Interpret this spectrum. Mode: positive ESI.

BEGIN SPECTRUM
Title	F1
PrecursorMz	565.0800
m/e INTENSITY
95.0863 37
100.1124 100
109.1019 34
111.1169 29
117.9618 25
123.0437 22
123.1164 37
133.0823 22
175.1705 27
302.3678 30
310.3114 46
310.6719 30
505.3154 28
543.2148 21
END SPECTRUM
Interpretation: Best ion formula, uncertain: C16H27N2O16P2+. This scan alone may not settle the call. Confidence 0.74. Eluted at 4724 s.
Annotated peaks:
- 95.0863 C7H11+
- 100.1124 C6H14N+
- 109.1019 C8H13+
- 111.1169 C8H15+
- 123.0437 C7H7O2+
- 123.1164 C9H15+
- 175.1705 C10H23O2+
Ranked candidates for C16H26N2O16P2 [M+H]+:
- dTDP-D-glucose, Cc1cn(C2CC(O)C(COP(=O)(O)OP(=O)(O)OC3OC(CO)C(O)C(O)C3O)O2)c(=O)[nH]c1=O 0.37
- something else 0.63

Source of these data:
Organism or sample type: Mus musculus
Instrument: LTQ Orbitrap Velos
Method: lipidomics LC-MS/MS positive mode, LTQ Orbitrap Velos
Material: lung
Time: 4 days
Title: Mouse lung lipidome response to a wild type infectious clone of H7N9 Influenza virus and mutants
